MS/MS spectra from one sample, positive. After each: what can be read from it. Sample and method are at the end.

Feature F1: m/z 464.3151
44.0501  999 [C2H6N+] / 69.0704  28 / 81.0698  25 / 95.0854  34 / 98.9840  33 / 142.0260  34 / 155.0102  62 [C3H8O5P+] / 173.0213  38 / 292.2999  926 [C20H38N+] / 293.3035  55 / 310.3102  549 [C20H40NO+] / 311.3128  35 / 390.2764  136 [C20H41NO4P+ loss of C3H6O2] / 429.3361  24 / 446.3027  332 [C23H45NO5P+ loss of H2O] / 447.3054  36 / 447.3441  24 / 464.3141  478 [precursor]
Annotation: Likely the lipid LPE O-18:2 (C23H46NO6P, [M+H]+). (p = 0.80).

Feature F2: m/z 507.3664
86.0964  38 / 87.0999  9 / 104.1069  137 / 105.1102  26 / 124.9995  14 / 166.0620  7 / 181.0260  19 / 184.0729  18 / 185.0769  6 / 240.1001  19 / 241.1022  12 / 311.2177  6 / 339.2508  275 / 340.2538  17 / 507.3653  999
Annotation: Tentative composition C26H53NO6P+. The selected precursor is its M+1 isotope peak.

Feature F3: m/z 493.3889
57.0707  248 [C4H9+] / 69.0692  117 [C5H9+] / 71.0856  159 [C5H11+] / 81.0695  172 [C6H9+] / 83.0857  145 [C6H11+] / 95.0846  134 [C7H11+] / 141.1278  136 [C9H17O+] / 184.0727  134 [C9H12O4+•] / 211.1316  101 / 315.2348  113 / 317.2480  106 [C21H33O2+] / 331.2618  124 [C22H35O2+] / 343.2620  356 / 359.2945  232 [C24H39O2+] / 429.3718  250 [C29H49O2+ loss of CH2O2 + H2O] / 439.3552  624 [C30H47O2+ loss of 3 H2O] / 457.3653  999 [C30H49O3+ loss of 2 H2O] / 475.3751  776
Annotation: C30H53O5+; most likely C30H52O5 as [M+H]+. No structure assigned. Likely class: Fatty Acyls. (p = 0.80).

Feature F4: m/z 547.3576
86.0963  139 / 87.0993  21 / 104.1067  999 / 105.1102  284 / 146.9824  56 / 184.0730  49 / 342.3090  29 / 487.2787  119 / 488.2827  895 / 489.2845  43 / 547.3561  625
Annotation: Precursor loses C3H9N to 488.2827. Low-mass fragments fit 104.1067 C5H14NO+, 86.0963 C5H12N+. Possible markers: 104.1067 (choline). No formula scored well. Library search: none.

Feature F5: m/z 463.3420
57.0708  92 / 71.0851  103 [C5H11+] / 81.0700  137 [C6H9+] / 109.0991  96 / 119.0868  67 / 137.1301  72 / 183.1003  86 / 184.0733  58 / 211.1300  127 [C10H20NaO3+] / 239.1618  923 [C12H24NaO3+] / 247.1656  675 [C14H24NaO2+] / 247.2411  76 [C18H31+] / 248.1708  124 / 363.3238  123 / 427.3187  118 / 427.3501  83 / 445.3300  245 [C26H46NaO4+ loss of H2O] / 463.3397  999 [precursor]
Annotation: Tentative composition C26H48NaO5+. This ion alone may not settle the call. (p = 0.52).

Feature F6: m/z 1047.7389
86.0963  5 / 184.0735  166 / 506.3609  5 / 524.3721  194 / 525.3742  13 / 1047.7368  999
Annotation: Tentative composition C52H109N2O14P2+.

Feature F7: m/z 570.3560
86.0965  115 [C5H12N+] / 104.1070  999 [C5H14NO+] / 146.9814  77 [C2H5NaO4P+] / 511.2795  816 [C25H45NaO7P+ loss of C3H9N] / 512.2824  65 / 570.3529  627 [precursor]
Annotation: Tentatively the lipid LPC 20:2 (C28H54NO7P, [M+Na]+). (p = 0.54).

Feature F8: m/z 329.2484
67.0543  180 [C5H7+] / 79.0541  208 [C6H7+] / 81.0693  298 [C6H9+] / 91.0536  364 [C7H7+] / 93.0696  303 [C7H9+] / 95.0852  205 [C7H11+] / 105.0693  238 [C8H9+] / 107.0855  193 [C8H11+] / 117.0695  593 [C9H9+] / 119.0854  216 [C9H11+] / 129.0689  195 [C10H9+] / 131.0854  507 [C10H11+] / 143.0849  207 [C11H11+] / 145.1011  342 [C11H13+] / 171.1162  168 [C13H15+] / 215.1791  190 [C16H23+] / 269.2264  282 [C20H29+ loss of C2H4O2] / 329.2469  999 [precursor]
Annotation: Likely the lipid FA 22:5;O (C22H34O3, [M+H-H2O]+). (p = 0.81).

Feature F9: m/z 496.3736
58.0655  47 [C3H8N+] / 60.0816  22 / 86.0966  31 / 104.1070  999 [C5H14NO+] / 184.0733  214 [C5H15NO4P+] / 341.3050  27 / 496.3760  430 [precursor]
Annotation: Likely the lipid LPC O-17:0 (C25H54NO6P, [M+H]+). (p = 0.80).

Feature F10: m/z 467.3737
57.0704  213 [C4H9+] / 67.0544  280 [C5H7+] / 69.0695  314 [C5H9+] / 71.0854  236 [C5H11+] / 81.0695  550 [C6H9+] / 95.0850  175 [C7H11+] / 123.1163  334 [C9H15+] / 141.1272  180 [C9H17O+] / 151.1115  167 [C10H15O+] / 279.2322  181 [C18H31O2+] / 293.2131  177 / 319.2642  191 / 389.3408  297 [C26H45O2+ loss of C2H6O3] / 403.3561  834 [C27H47O2+ loss of CH2O2 + H2O] / 413.3401  687 [C28H45O2+ loss of 3 H2O] / 414.3427  208 / 431.3511  999 [C28H47O3+ loss of 2 H2O] / 449.3581  279
Annotation: Tentative composition C28H51O5+. (p = 0.62).

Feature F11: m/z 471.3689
57.0701  199 [C4H9+] / 69.0693  199 [C5H9+] / 81.0702  402 [C6H9+] / 83.0854  387 [C6H11+] / 95.0855  999 [C7H11+] / 97.1008  524 [C7H13+] / 109.1008  461 [C8H13+] / 111.1166  253 [C8H15+] / 113.0959  421 [C7H13O+] / 119.0854  294 [C9H11+] / 137.0955  333 [C9H13O+] / 155.1069  742 [C9H15O2+] / 245.2262  549 [C18H29+] / 263.2364  671 [C18H31O+] / 281.2462  197 [C18H33O2+] / 389.3365  178 / 417.3353  266 [C27H45O3+ loss of 3 H2O] / 435.3471  180 [C27H47O4+ loss of 2 H2O]
Annotation: Tentative composition C27H51O6+. (p = 0.69).

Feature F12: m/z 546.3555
86.0957  128 [C5H12N+] / 104.1067  999 [C5H14NO+] / 105.1103  45 / 146.9815  61 [C2H5NaO4P+] / 184.0724  161 / 341.3075  40 / 487.2788  947 [C23H45NaO7P+ loss of C3H9N] / 488.2822  91 / 546.3535  573 [precursor]
Annotation: C26H54NNaO7P+; most likely C26H54NO7P as [M+Na]+. No structure assigned. Likely class: Glycerophospholipids. (p = 0.97).

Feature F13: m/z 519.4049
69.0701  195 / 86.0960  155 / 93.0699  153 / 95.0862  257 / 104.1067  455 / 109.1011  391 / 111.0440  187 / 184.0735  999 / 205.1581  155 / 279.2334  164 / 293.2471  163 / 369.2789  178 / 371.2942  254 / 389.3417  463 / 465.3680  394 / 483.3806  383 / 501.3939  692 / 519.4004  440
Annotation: Precursor loses H2O to 501.3939. Low-mass fragments fit 111.0440 C6H7O2+, 109.1011 C8H13+, 104.1067 C5H14NO+, 93.0699 C7H9+, 86.0960 C5H12N+, 69.0701 C5H9+. Possible markers: 104.1067 (choline). No formula scored well. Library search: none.

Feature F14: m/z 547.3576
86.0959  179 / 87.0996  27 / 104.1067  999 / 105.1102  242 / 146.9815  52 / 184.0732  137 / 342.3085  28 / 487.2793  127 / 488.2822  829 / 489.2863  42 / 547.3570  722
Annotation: Likely the lipid PC O-18:0 (C26H54NO7P, [M+Na]+). The selected precursor is its M+1 isotope peak. (p = 0.81).

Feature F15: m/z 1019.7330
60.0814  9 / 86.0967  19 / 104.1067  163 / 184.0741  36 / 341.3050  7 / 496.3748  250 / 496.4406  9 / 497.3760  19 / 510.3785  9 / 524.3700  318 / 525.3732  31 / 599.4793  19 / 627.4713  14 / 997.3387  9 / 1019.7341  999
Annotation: Low-mass fragments fit 104.1067 C5H14NO+, 86.0967 C5H12N+. Possible markers: 104.1067 (choline). No formula scored well. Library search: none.

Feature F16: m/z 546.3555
57.0699  28 / 71.0853  20 / 85.1009  21 / 86.0965  197 [C5H12N+] / 104.1067  28 / 146.9816  587 [C2H5NaO4P+] / 184.0737  21 / 341.3050  237 [C21H41O3+] / 487.2795  999 [C23H45NaO7P+ loss of C3H9N] / 488.2835  82 / 546.3525  725 [precursor]
Annotation: C26H54NNaO7P+; most likely C26H54NO7P as [M+Na]+. No structure assigned. Likely class: Glycerophospholipids. (p = 0.97).

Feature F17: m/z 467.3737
57.0699  107 [C4H9+] / 69.0701  60 [C5H9+] / 71.0854  103 [C5H11+] / 81.0693  63 [C6H9+] / 95.0853  120 [C7H11+] / 97.1002  61 [C7H13+] / 189.1629  87 [C14H21+] / 273.2224  61 / 277.2144  58 / 291.2314  67 [C19H31O2+] / 305.2458  56 [C20H33O2+] / 319.2637  79 [C21H35O2+] / 389.3413  117 [C26H45O2+ loss of C2H6O3] / 395.3311  75 [C28H43O+ loss of H8O4] / 403.3561  999 [C27H47O2+ loss of CH2O2 + H2O] / 404.3602  134 / 413.3393  316 [C28H45O2+ loss of 3 H2O] / 431.3511  322 [C28H47O3+ loss of 2 H2O]
Annotation: C28H51O5+; most likely C28H50O5 as [M+H]+. No structure assigned. (p = 0.82).

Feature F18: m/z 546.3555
86.0961  120 [C5H12N+] / 104.1069  999 [C5H14NO+] / 146.9814  85 [C2H5NaO4P+] / 184.0727  44 / 341.3041  42 [C21H41O3+] / 487.2795  917 [C23H45NaO7P+ loss of C3H9N] / 488.2815  71 / 546.3527  629 [precursor]
Annotation: C26H54NNaO7P+; most likely C26H54NO7P as [M+Na]+. No structure assigned. Likely class: Glycerophospholipids. (p = 0.97).

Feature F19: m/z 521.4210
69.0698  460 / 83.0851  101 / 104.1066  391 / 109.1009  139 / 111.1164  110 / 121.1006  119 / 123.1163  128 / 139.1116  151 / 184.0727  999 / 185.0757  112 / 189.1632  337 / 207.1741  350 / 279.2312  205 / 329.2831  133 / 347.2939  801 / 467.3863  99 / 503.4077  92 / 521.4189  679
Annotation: Low-mass fragments fit 139.1116 C9H15O+, 123.1163 C9H15+, 121.1006 C9H13+, 111.1164 C8H15+, 109.1009 C8H13+, 104.1066 C5H14NO+, 83.0851 C6H11+, 69.0698 C5H9+. Possible markers: 104.1066 (choline). No formula scored well. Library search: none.

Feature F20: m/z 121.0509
52.0180  89 [C3H2N+ loss of C2H3N3] / 67.0291  126 [C3H3N2+ loss of C2H2N2] / 94.0402  535 [C4H4N3+ loss of HCN] / 121.0506  999 [precursor]
Annotation: [M+H]+ of C5H4N4, probably Purine, c1ncc2nc[nH]c2n1. (p = 0.86).
Possible structures for C5H4N4 [M+H]+ (probability): 0.86 Purine, c1ncc2nc[nH]c2n1; 0.14 not listed

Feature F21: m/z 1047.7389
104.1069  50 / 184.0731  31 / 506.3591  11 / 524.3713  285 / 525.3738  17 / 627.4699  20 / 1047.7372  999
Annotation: Ion formula C52H109N2O14P2+; adduct and structure open.

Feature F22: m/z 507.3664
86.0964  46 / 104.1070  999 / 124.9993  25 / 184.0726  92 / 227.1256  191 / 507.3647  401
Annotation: Likely the lipid LPC O-18:2 (C26H52NO6P, [M+H]+). The selected precursor is its M+1 isotope peak. (p = 0.76).

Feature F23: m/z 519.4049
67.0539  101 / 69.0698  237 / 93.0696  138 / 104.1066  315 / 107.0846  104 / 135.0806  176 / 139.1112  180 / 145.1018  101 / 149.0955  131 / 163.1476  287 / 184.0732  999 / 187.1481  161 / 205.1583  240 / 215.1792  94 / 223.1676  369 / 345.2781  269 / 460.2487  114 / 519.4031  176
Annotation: Low-mass fragments fit 163.1476 C12H19+, 135.0806 C9H11O+, 104.1066 C5H14NO+, 93.0696 C7H9+, 69.0698 C5H9+, 67.0539 C5H7+. Possible markers: 104.1066 (choline). No formula scored well. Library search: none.

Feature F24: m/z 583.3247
57.0697  81 [C4H9+] / 71.0855  91 [C5H11+] / 81.0693  48 [C6H9+] / 83.0852  55 [C6H11+] / 85.1009  74 [C6H13+] / 95.0854  56 [C7H11+] / 97.1003  59 [C7H13+] / 109.0280  47 [C6H5O2+] / 109.1007  88 [C8H13+] / 155.0101  999 [C3H8O5P+] / 267.2680  148 [C18H35O+] / 297.1224  121 / 317.0613  141 / 341.3044  918 [C21H41O3+] / 342.3085  47 / 421.2715  136 [C21H42O6P+] / 429.3185  74 / 565.3120  71 [C27H50O10P+ loss of H2O]
Annotation: Likely the lipid LPI 18:0 (C27H53O12P, [M+H-H2O]+). (p = 0.78).

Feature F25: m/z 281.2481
43.0542  357 [C3H7+] / 55.0540  840 [C4H7+] / 57.0698  999 [C4H9+] / 67.0544  452 [C5H7+] / 69.0698  978 [C5H9+] / 71.0853  742 [C5H11+] / 81.0694  953 [C6H9+] / 83.0850  735 [C6H11+] / 85.1009  281 [C6H13+] / 93.0694  236 [C7H9+] / 95.0850  768 [C7H11+] / 97.1007  552 [C7H13+] / 107.0854  195 [C8H11+] / 109.1008  406 [C8H13+] / 119.0860  186 [C9H11+] / 123.1163  143 [C9H15+] / 133.1003  210 [C10H13+] / 147.1163  196 [C11H15+]
Annotation: Ion formula C18H33O2+; adduct and structure open. Likely class: Fatty Acyls. (p = 1.00).

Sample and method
Source: Homo sapiens
Acquired on: 6545 Q-TOF LC/MS
Study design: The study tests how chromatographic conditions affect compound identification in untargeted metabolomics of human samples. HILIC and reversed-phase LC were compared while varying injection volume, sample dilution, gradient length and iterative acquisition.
Dose: 50 uL injection
Data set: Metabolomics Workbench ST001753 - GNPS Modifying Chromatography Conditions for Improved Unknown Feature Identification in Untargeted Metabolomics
Keywords: GNPS
